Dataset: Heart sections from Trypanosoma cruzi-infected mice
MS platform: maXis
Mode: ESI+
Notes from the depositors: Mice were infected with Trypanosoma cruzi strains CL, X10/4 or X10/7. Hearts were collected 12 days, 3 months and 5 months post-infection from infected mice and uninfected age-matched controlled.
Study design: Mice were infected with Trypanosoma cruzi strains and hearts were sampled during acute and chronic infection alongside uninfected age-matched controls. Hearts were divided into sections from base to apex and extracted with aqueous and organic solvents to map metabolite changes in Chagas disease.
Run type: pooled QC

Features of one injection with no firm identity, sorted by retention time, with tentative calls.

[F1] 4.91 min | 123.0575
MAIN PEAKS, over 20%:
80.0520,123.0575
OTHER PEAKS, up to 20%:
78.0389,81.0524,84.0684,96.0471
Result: Mass differences fit HCN to 96.0471, HNCO to 80.0520. No formula scored well. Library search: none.

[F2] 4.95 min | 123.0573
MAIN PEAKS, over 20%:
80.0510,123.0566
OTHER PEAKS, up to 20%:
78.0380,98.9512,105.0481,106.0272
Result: Likely Nicotinamide, NC(=O)c1cccnc1 (C6H6N2O, [M+H]+). This scan alone may not settle the call. (p = 0.71).
Possible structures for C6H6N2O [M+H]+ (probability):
  0.71 Nicotinamide, NC(=O)c1cccnc1
  0.29 not listed
Fragment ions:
  123.0566 = C6H7N2O+ precursor
  106.0272 = C6H4NO+ (NH3 lost)
  80.0510 = C5H6N+ (HNCO lost)

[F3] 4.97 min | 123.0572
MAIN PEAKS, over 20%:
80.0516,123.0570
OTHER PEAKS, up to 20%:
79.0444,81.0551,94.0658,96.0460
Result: Mass differences fit HCN to 96.0460, HNCO to 80.0516. No formula scored well. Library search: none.

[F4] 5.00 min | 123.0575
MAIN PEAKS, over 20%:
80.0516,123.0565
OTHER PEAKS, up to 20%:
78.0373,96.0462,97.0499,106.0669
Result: Mass differences fit HCN to 96.0462, HNCO to 80.0516. Small ions: 96.0462 C5H6NO+. No formula scored well. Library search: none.

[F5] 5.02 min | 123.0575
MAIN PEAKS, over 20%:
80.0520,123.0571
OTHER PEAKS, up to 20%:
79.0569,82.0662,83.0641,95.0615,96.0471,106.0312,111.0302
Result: Mass differences fit HCN to 96.0471, HNCO to 80.0520. Small ions: 95.0615 C5H7N2+. No formula scored well. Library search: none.

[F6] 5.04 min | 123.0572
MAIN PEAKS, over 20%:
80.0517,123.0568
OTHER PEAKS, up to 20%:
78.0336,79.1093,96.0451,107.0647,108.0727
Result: The ion is C6H7N2O+. This scan alone may not settle the call.

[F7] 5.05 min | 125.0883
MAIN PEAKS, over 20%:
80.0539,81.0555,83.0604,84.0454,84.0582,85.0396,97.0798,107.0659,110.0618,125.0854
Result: No formula scored well. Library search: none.

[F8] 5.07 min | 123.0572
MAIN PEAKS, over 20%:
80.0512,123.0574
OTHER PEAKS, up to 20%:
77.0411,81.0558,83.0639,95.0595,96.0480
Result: Mass differences fit HNCO to 80.0512. Small ions: 80.0512 C5H6N+. No formula scored well. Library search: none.

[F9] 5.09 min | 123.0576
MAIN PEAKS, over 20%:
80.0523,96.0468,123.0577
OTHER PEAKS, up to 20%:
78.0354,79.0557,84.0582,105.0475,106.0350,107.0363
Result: Mass differences fit HCN to 96.0468, HNCO to 80.0523, CH3NO to 78.0354. Small ions: 79.0557 C6H7+. No formula scored well. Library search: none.

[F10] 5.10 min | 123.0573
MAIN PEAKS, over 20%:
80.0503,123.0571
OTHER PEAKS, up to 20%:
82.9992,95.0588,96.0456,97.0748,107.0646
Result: Mass differences fit HCN to 96.0456, HNCO to 80.0503. Small ions: 80.0503 C5H6N+. No formula scored well. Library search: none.

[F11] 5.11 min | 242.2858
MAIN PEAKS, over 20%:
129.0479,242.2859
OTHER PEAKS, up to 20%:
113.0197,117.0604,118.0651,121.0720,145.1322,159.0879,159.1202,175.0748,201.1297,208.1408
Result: Best ion formula, uncertain: C16H36N+. This scan alone may not settle the call.

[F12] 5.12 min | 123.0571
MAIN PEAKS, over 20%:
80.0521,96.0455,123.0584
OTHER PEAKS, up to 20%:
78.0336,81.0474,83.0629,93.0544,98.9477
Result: Mass differences fit HCN to 96.0455, HNCO to 80.0521. No formula scored well. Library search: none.

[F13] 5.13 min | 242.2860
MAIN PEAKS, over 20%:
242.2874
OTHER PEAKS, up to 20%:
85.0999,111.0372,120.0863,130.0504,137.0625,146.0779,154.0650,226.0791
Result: Best ion formula, uncertain: C16H36N+.

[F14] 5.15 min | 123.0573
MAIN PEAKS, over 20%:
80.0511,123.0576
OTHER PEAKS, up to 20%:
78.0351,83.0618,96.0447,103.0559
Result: Mass differences fit HNCO to 80.0511, CH3NO to 78.0351. Small ions: 83.0618 C4H7N2+, 80.0511 C5H6N+. No formula scored well. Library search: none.

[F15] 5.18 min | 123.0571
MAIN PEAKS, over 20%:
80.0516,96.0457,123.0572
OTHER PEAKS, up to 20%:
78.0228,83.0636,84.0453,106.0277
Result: Mass differences fit HCN to 96.0457, HNCO to 80.0516. No formula scored well. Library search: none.

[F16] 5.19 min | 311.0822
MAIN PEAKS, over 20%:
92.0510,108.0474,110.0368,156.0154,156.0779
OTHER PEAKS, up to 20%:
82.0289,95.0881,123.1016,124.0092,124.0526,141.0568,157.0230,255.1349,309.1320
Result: Likely Sulfadimethoxine, COc1cc(NS(=O)(=O)c2ccc(N)cc2)nc(OC)n1 (C12H14N4O4S, [M+H]+). Class: Benzene and substituted derivatives. (p = 0.77).
Possible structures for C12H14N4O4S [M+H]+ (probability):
  0.77 Sulfadimethoxine, COc1cc(NS(=O)(=O)c2ccc(N)cc2)nc(OC)n1
  0.12 sulphamoprine, COc1cc(OC)nc(NS(=O)(=O)c2ccc(N)cc2)n1
  0.06 Sulfadoxine, COc1ncnc(NS(=O)(=O)c2ccc(N)cc2)c1OC
  0.05 not listed
Fragment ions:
  157.0230 = C5H5N2O4+ (C7H10N2S lost)
  156.0779 = C6H10N3O2+ (piece *Nc1cc(OC)nc(OC)n1)
  108.0474 = C3H10NOS+
  92.0510 = C6H6N+ (piece *c1ccc(N)cc1)
  82.0289 = C4H4NO+

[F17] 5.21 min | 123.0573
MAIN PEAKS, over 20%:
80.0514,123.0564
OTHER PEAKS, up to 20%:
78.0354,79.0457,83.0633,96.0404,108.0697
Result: Mass differences fit HNCO to 80.0514, CH3NO to 78.0354. Small ions: 80.0514 C5H6N+. No formula scored well. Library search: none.

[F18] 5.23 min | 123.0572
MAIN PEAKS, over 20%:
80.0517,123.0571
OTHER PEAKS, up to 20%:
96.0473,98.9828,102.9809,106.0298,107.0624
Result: Mass differences fit NH3 to 106.0298, HNCO to 80.0517. No formula scored well. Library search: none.

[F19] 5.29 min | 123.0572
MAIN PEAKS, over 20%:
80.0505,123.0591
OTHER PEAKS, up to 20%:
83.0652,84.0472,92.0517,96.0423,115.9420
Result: Mass differences fit HNCO to 80.0505. Small ions: 80.0505 C5H6N+. No formula scored well. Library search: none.

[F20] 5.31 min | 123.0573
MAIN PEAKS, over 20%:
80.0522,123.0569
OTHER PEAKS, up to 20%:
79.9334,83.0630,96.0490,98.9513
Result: Best ion formula, uncertain: C6H7N2O+. This scan alone may not settle the call.

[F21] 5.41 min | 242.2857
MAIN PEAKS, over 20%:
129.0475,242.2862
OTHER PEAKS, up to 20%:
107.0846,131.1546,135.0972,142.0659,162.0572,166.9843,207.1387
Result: Best ion formula, uncertain: C16H36N+. This scan alone may not settle the call.

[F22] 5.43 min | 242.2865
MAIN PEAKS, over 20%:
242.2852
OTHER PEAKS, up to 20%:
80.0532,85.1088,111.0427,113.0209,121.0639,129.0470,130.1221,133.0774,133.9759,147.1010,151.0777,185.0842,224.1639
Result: Best ion formula, uncertain: C16H36N+. This scan alone may not settle the call.

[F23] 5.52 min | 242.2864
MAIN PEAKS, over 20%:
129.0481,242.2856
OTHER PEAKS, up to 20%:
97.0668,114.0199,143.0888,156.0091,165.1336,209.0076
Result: Best ion formula, uncertain: C16H36N+. This scan alone may not settle the call.

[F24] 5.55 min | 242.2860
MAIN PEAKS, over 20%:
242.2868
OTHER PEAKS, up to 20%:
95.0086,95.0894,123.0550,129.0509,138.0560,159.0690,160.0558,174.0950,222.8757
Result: Best ion formula, uncertain: C16H36N+. This scan alone may not settle the call.

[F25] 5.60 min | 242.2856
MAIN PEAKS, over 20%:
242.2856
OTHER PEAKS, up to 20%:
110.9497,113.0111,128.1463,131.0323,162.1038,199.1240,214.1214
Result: Best ion formula, uncertain: C16H36N+.

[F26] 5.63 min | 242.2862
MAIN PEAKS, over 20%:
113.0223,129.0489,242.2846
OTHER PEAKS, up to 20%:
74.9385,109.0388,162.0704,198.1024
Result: Best ion formula, uncertain: C16H36N+. This scan alone may not settle the call.

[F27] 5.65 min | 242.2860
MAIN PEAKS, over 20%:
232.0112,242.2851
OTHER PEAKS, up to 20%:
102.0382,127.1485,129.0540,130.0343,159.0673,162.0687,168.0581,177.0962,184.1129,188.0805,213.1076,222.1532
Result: Best ion formula, uncertain: C16H36N+. This scan alone may not settle the call. Much of the strong signal is not assigned to this ion.

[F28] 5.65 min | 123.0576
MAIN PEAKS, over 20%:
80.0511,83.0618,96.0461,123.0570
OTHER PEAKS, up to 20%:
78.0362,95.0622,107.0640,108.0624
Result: Mass differences fit HCN to 96.0461, HNCO to 80.0511, CH3NO to 78.0362. Small ions: 96.0461 C5H6NO+, 95.0622 C5H7N2+, 83.0618 C4H7N2+, 80.0511 C5H6N+. No formula scored well. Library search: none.

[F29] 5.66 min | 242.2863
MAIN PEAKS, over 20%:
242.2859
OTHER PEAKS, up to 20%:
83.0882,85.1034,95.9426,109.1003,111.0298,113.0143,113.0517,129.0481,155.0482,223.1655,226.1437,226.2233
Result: Best ion formula, uncertain: C16H36N+. This scan alone may not settle the call.
